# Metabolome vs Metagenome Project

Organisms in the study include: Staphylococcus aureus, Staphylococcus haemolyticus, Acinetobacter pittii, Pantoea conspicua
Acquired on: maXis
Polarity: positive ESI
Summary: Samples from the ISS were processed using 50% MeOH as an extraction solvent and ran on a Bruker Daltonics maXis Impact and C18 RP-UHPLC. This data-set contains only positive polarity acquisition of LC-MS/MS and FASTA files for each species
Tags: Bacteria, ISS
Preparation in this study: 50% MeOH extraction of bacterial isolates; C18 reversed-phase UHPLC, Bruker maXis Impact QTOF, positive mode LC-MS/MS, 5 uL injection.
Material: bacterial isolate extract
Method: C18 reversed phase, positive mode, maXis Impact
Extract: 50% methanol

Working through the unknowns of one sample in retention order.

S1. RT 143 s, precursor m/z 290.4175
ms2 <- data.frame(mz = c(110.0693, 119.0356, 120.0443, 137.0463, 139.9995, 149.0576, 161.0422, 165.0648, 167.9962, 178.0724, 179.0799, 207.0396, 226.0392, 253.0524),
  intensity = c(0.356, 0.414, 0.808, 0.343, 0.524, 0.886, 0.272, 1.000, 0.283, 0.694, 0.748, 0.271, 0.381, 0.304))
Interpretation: Formula: undetermined. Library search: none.

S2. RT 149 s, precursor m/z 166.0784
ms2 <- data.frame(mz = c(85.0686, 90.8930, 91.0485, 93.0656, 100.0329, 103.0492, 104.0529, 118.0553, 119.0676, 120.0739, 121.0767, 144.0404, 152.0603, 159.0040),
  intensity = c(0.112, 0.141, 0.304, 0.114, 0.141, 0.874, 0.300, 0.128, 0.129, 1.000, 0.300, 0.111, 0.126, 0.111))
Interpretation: Losses from the precursor: CH2O2 to 120.0739. Formula: undetermined. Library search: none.

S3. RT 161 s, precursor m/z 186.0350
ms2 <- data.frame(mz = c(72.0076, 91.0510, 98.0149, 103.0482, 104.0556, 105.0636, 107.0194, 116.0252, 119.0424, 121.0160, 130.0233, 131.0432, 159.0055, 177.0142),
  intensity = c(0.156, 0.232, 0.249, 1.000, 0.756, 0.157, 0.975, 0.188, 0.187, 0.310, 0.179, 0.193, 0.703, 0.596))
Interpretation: By mass alone: 72.0076 C2H2NO2+. Formula: undetermined. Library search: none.

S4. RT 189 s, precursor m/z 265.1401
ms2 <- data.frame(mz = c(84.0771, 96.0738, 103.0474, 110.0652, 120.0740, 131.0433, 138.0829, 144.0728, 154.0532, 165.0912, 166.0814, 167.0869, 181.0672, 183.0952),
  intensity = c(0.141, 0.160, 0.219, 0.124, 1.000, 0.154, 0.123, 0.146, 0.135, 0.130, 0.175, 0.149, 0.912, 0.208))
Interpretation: Formula: undetermined. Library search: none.

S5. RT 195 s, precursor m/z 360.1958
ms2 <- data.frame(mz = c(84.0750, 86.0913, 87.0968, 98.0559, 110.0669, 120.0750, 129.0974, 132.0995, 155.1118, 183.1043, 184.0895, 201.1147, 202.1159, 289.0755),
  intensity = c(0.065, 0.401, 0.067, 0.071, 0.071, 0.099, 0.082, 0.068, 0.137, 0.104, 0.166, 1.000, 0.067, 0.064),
  annotation = c(NA, NA, NA, NA, NA, NA, NA, NA, NA, "C13H13N+•", NA, "C13H15NO+•", NA, NA))
Interpretation: Tentative composition C24H26NO2+. Estimated probability 0.68.
Chance of each structure for C24H25NO2 [M+H]+: Norendoxifen, CCC(=C(c1ccc(O)cc1)c1ccc(OCCN)cc1)c1ccccc1 (0.15) | not listed (0.85)

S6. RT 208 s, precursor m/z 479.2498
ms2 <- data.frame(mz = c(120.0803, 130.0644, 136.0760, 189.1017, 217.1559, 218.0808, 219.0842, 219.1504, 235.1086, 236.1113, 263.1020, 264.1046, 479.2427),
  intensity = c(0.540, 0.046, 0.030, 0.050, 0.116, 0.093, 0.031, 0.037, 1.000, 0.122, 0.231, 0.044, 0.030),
  annotation = c("C8H10N+", "C9H8N+", NA, "C11H13N2O+", "C13H19N3+•", "C12H12NO3+", NA, NA, "C12H15N2O3+", NA, "C13H15N2O4+", NA, NA))
Interpretation: [M+H]+ of C23H34N4O7; a weak lead is Asp-Phe-Val-Val, CC(C)C(NC(=O)C(NC(=O)C(Cc1ccccc1)NC(=O)C(N)CC(=O)O)C(C)C)C(=O)O or something close to it. Likely class: Polypeptides. Estimated probability 0.66.
Chance of each structure for C23H34N4O7 [M+H]+: Asp-Phe-Val-Val, CC(C)C(NC(=O)C(NC(=O)C(Cc1ccccc1)NC(=O)C(N)CC(=O)O)C(C)C)C(=O)O (0.66) | not listed (0.34)

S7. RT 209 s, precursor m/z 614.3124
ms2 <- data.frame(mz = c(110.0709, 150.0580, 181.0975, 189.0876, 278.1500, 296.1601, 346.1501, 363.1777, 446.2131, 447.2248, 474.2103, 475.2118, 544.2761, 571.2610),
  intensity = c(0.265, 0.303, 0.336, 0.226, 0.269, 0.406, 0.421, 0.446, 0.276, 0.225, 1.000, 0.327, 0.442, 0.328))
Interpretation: By mass alone: 110.0709 C5H8N3+. Often a marker: 110.0709 (histidine immonium); isomers are possible. Formula: undetermined. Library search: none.

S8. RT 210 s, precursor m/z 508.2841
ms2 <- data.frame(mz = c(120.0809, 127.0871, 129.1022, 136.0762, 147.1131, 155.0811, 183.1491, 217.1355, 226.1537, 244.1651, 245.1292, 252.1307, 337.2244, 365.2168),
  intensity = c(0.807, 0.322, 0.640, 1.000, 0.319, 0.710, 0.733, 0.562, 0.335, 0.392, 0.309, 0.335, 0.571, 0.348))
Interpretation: By mass alone: 136.0762 C8H10NO+, 127.0871 C6H11N2O+, 120.0809 C8H10N+. Often a marker: 136.0762 (tyrosine immonium), 120.0809 (phenylalanine immonium); isomers are possible. Formula: undetermined. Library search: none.

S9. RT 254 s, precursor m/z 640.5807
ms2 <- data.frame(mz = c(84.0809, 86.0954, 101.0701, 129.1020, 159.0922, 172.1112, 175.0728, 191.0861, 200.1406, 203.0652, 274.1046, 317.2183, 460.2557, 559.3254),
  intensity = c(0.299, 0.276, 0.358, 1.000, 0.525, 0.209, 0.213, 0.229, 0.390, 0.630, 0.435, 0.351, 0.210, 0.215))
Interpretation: By mass alone: 172.1112 C12H14N+, 101.0701 C4H9N2O+, 86.0954 C5H12N+, 84.0809 C5H10N+. Often a marker: 86.0954 (leucine or isoleucine immonium), 84.0809 (lysine or pipecolate immonium); isomers are possible. Formula: undetermined. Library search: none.

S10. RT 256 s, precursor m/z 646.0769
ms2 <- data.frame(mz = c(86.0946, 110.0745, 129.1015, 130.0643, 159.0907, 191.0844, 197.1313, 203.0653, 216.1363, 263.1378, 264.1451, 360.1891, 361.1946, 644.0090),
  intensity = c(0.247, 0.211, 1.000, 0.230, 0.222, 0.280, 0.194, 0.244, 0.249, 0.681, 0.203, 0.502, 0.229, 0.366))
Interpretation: By mass alone: 159.0907 C10H11N2+, 130.0643 C9H8N+. Often a marker: 159.0907 (tryptophan immonium), 130.0643 (indole methylene); isomers are possible. Formula: undetermined. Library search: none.

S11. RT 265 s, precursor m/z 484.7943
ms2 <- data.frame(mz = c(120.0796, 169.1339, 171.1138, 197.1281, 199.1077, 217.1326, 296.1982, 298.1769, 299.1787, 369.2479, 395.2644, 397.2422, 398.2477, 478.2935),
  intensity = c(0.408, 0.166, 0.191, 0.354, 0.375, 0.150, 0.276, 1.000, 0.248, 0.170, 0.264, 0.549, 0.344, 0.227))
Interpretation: By mass alone: 169.1339 C9H17N2O+. Formula: undetermined. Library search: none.

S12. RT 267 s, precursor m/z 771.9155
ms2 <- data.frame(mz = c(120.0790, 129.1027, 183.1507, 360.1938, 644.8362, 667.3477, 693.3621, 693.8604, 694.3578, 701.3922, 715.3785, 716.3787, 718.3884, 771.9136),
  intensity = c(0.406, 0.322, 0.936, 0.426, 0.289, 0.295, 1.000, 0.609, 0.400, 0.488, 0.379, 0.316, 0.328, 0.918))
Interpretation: By mass alone: 129.1027 C6H13N2O+. Formula: undetermined. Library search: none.

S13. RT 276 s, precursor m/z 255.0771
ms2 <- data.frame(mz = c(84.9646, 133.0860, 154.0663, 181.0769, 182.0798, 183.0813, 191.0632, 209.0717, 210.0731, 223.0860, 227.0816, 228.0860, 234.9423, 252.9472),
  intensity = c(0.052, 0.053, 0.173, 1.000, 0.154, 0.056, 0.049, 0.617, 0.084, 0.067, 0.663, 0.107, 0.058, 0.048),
  annotation = c(NA, NA, NA, "C12H9N2+ loss of C2H2O3", NA, NA, NA, "C13H9N2O+ loss of CH2O2", NA, NA, "C13H11N2O2+ loss of CO", NA, NA, NA))
Interpretation: Likely formula C14H10N2O3 ([M+H]+, ion C14H11N2O3+). A better scan would help confirm this. Estimated probability 0.76.

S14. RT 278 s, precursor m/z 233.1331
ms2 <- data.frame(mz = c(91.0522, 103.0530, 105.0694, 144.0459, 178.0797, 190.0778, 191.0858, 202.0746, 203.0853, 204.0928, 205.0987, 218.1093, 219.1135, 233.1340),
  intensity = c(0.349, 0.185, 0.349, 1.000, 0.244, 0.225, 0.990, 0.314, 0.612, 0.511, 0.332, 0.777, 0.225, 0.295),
  annotation = c(NA, NA, "C8H9+", NA, NA, "C15H10+•", "C15H11+ loss of C3H6", NA, "C16H11+ loss of C2H6", "C16H12+•", NA, "C17H14+•", NA, "C18H17+ precursor"))
Interpretation: Tentative composition C18H17+. The call may need more than this one scan. Estimated probability 0.84.

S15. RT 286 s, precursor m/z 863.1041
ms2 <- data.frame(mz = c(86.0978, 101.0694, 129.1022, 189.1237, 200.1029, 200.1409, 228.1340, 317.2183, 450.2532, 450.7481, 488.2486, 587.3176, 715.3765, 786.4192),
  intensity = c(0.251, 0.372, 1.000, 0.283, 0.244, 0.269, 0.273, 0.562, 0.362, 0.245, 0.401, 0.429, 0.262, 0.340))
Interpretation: Formula: undetermined. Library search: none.
